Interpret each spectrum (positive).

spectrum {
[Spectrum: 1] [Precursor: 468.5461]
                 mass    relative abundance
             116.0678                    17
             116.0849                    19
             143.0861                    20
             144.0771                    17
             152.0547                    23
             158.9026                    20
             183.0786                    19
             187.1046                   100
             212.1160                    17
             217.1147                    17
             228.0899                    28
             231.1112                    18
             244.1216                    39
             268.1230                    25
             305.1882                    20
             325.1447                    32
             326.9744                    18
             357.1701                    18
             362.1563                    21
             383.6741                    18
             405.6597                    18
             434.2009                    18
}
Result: Small ions: 143.0861 C11H11+. RT = 2.6 min

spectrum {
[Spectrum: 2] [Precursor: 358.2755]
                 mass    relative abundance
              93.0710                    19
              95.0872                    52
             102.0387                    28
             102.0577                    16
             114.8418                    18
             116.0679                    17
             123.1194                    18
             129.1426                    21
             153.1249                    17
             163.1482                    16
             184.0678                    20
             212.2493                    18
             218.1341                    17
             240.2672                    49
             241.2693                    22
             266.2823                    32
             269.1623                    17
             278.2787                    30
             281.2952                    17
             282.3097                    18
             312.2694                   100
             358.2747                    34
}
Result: Tentative composition C20H40NO2S+. Some main peaks are unassigned, so the spectrum may be mixed. RT = 7.2 min

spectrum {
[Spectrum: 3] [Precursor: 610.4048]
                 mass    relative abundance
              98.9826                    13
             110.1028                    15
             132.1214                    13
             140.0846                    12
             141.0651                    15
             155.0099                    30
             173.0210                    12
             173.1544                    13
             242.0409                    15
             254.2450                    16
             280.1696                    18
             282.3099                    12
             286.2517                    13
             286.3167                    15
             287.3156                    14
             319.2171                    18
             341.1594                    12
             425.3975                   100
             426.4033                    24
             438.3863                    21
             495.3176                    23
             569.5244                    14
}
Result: C30H61NO9P+; most likely C30H60NO9P as [M+H]+. No structure assigned. Estimated probability 0.77. RT = 9.3 min.
Peak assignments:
- m/z 425.3975 C27H53O3+ loss of C3H8NO6P
- m/z 286.2517 C20H32N+
- m/z 280.1696 C19H22NO+
- m/z 242.0409 C6H13NO7P+
- m/z 173.0210 C3H10O6P+
- m/z 155.0099 C3H8O5P+

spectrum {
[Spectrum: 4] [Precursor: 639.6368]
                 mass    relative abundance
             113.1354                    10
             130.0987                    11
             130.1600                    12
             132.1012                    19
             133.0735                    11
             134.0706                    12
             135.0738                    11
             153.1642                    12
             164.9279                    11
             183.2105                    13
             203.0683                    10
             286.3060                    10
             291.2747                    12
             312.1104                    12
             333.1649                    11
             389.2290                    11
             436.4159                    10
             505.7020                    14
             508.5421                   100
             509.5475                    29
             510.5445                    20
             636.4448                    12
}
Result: Tentative composition C40H83N2O3+. Another ion of the same compound would help confirm this. RT = 10.2 min

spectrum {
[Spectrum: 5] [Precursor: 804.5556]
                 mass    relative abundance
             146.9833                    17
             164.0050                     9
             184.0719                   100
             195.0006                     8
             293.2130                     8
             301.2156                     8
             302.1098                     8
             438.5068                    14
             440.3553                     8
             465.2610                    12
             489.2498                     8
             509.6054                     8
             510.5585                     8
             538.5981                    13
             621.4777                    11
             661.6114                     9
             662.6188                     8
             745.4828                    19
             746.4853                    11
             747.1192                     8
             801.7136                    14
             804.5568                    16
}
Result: Losses from the precursor: C3H9N to 745.4828. RT = 10.3 min

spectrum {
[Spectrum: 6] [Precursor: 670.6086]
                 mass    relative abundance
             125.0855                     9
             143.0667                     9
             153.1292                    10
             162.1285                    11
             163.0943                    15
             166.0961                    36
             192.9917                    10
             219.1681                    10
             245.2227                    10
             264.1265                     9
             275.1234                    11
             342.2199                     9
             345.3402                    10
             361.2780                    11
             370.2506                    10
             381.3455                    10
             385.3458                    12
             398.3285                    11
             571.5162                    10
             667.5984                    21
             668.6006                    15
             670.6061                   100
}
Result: Tentative composition C42H81NNaO3+. Another ion of the same compound would help confirm this. RT = 10.5 min

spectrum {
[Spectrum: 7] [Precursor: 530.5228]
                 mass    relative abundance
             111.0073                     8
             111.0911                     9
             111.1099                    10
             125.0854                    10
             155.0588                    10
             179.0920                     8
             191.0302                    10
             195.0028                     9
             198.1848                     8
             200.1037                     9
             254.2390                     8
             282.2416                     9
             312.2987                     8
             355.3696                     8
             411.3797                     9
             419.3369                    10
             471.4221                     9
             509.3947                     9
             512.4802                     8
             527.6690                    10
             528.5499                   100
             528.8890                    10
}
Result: Small ions: 111.0911 C6H11N2+, 111.0073 C5H3O3+. RT = 10.7 min

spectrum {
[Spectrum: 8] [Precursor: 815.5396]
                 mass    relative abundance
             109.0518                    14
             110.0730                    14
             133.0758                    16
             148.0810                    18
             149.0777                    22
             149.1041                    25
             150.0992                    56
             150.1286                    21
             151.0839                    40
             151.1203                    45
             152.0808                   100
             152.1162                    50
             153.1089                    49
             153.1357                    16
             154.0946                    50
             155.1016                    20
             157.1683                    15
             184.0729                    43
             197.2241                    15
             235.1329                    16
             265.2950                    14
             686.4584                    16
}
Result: Small ions: 157.1683 C9H21N2+, 152.0808 C7H10N3O+. RT = 11.5 min

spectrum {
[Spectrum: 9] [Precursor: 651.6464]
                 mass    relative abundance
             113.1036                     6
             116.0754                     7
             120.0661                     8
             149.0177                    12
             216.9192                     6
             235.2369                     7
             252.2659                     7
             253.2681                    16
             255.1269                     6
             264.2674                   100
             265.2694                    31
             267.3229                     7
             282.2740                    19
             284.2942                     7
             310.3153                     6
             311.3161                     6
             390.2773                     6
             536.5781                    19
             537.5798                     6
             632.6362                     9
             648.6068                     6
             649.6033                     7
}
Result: Tentatively the lipid Cer 42:1;O2 (C42H83NO3, [M+H]+). The selected precursor is its M+1 isotope peak. Estimated probability 0.53. RT = 12.1 min

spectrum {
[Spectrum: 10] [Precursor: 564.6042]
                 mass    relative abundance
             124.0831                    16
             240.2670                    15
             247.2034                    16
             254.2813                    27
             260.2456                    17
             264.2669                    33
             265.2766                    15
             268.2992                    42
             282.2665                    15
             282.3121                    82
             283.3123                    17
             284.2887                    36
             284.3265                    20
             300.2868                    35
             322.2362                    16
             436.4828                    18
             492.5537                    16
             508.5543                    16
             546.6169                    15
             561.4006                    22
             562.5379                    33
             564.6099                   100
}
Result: Tentative composition C38H78NO+. RT = 13.1 min

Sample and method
Organism or sample type: Homo sapiens
Instrument: maXis
Clinical group: cystic fibrosis
Dose: pH 5
Material: cystic fibrosis sputum
Treatment: culture in medium at set pH
Data set: WinCF pH Experiment Dec 2015
